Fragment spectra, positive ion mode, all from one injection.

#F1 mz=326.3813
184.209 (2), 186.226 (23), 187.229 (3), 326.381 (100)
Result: Best ion formula, uncertain: C22H48N+. A better scan would help confirm this. Observed at 443 s.

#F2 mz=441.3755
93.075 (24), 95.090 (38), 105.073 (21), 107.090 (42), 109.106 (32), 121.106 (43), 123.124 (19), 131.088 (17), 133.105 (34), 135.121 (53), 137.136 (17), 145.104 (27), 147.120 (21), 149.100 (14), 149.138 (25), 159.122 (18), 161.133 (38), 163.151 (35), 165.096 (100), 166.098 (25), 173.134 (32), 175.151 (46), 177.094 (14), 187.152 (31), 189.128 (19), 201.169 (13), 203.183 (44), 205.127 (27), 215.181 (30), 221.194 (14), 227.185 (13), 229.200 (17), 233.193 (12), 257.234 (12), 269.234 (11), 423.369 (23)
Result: Composition C30H49O2+; not identified further. A better scan would help confirm this. Some main peaks are unassigned, so the spectrum may be mixed. Observed at 455 s.

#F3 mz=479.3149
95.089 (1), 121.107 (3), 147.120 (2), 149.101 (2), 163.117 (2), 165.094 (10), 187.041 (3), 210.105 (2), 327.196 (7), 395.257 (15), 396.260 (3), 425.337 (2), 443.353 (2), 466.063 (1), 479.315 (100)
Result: Ion C29H44NaO4+, likely [M+Na]+ of C29H44O4; structure open. Observed at 456 s.

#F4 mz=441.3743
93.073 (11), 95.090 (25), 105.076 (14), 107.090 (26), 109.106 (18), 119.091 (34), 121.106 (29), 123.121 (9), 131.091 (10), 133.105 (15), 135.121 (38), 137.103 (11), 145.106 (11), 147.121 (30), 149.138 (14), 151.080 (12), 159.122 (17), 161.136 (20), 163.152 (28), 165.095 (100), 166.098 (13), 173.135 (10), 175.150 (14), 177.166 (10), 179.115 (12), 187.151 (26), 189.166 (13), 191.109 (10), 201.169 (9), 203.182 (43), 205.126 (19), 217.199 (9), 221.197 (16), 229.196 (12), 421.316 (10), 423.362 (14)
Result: Composition C30H49O2+; not identified further. A better scan would help confirm this. Some main peaks are unassigned, so the spectrum may be mixed. Observed at 459 s.

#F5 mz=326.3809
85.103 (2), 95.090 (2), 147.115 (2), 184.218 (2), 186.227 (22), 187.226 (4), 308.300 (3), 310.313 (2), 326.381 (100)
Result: Best ion formula, uncertain: C22H48N+. Observed at 460 s.

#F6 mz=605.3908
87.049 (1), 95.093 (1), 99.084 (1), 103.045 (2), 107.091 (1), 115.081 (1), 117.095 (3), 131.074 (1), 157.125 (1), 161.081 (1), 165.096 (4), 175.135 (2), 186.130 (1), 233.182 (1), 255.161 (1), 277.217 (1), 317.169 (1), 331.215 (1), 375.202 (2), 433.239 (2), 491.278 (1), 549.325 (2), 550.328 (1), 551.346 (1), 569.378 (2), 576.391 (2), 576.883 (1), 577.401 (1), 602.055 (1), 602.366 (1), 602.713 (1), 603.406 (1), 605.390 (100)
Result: Losses from the precursor: C4H8 to 549.325. Formula: undetermined. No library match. Observed at 468 s.

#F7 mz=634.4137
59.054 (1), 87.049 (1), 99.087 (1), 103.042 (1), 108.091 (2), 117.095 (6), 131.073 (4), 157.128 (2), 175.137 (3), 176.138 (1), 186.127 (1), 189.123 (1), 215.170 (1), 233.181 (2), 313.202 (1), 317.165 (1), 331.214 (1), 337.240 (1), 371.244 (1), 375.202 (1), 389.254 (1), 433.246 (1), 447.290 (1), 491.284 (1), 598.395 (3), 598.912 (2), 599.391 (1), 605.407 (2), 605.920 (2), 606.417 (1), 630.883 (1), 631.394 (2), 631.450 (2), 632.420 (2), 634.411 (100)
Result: Losses from the precursor: CO to 606.417, 2 H2O to 598.395. Formula: undetermined. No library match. Observed at 476 s.

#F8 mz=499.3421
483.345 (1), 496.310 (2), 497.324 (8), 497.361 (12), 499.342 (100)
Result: Best ion formula, uncertain: C29H48NaO5+. A better scan would help confirm this. Observed at 484 s.

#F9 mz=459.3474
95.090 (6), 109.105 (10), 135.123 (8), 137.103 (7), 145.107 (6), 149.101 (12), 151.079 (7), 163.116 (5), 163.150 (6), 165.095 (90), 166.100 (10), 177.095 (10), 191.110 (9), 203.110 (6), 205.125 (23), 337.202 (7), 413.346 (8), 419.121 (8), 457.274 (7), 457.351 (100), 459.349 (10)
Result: Composition C29H47O4+; not identified further. A better scan would help confirm this. Some main peaks are unassigned, so the spectrum may be mixed. Observed at 487 s.

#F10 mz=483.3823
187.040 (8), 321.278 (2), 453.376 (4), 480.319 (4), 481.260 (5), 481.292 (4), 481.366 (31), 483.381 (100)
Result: Best ion formula, uncertain: C30H52NaO3+. A better scan would help confirm this. Observed at 489 s.

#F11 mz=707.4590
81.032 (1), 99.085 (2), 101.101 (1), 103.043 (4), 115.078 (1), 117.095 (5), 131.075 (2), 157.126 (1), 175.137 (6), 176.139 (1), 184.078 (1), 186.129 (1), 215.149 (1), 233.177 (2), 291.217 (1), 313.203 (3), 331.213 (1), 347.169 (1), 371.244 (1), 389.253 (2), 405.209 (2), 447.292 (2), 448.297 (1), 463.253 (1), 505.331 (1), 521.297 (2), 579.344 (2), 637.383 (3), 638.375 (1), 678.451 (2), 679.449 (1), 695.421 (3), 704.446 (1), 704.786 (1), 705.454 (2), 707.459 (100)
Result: Best ion formula, uncertain: C34H68NaO13+. A better scan would help confirm this. Observed at 490 s.

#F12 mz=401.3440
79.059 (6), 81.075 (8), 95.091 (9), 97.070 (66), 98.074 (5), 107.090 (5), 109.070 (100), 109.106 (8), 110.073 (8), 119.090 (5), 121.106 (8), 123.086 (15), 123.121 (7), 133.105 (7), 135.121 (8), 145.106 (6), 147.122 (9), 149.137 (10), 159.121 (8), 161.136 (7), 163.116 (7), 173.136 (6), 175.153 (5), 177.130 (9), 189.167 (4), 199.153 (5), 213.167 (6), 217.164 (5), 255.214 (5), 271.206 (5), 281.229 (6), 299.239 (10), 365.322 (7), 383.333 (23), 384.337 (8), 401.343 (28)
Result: Ion C27H45O2+, likely [M+H]+ of C27H44O2; structure open. Some main peaks are unassigned, so the spectrum may be mixed. Observed at 491 s.

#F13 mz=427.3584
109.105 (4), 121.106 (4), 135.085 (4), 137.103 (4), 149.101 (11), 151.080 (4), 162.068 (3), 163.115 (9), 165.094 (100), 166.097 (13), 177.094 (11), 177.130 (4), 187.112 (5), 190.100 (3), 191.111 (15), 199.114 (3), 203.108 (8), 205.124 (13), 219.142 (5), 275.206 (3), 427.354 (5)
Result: Best ion formula, uncertain: C29H47O2+. A better scan would help confirm this. Some main peaks are unassigned, so the spectrum may be mixed. Observed at 496 s.

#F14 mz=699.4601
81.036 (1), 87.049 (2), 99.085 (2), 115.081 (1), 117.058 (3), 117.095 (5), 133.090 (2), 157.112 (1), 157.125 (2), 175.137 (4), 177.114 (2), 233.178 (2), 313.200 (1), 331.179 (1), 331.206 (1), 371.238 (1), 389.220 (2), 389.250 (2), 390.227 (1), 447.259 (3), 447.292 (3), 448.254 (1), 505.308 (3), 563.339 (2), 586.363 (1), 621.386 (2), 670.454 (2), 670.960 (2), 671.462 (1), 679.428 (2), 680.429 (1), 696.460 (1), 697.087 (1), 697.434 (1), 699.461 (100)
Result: Losses from the precursor: CO to 671.462. Formula: undetermined. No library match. Observed at 517 s.

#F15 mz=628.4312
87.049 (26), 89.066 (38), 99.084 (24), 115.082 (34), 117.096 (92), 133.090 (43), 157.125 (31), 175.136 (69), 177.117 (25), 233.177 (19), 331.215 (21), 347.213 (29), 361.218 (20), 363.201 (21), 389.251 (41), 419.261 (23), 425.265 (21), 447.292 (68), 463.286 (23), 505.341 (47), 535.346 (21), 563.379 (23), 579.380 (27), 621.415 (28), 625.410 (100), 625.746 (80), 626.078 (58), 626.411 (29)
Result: Reads as siloxane background ion. A better scan would help confirm this. (p = 0.93). Observed at 537 s.

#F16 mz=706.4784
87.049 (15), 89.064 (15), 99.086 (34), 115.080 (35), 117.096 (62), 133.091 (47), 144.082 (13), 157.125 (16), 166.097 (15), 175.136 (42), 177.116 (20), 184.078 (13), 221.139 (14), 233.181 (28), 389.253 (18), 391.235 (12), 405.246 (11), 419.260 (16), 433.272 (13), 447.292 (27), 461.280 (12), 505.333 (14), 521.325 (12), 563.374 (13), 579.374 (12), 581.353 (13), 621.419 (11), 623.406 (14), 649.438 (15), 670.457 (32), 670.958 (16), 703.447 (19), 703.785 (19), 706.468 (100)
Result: Losses from the precursor: 2 H2O to 670.457. Formula: undetermined. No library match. Observed at 542 s.

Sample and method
Organism or sample type: Mus musculus
Mass spectrometer: impact
Study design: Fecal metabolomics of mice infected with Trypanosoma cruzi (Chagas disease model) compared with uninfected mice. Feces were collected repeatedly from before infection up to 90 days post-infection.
Material: feces
Health: healthy
Method: LC-MS C18 positive ESI, maXis Impact
Infection phase: pre
Extract: 50% methanol
Latitude and longitude as deposited: 32.84 N, 117.26 W
Time: day 0 post-infection
Treatment: uninfected control
Accession: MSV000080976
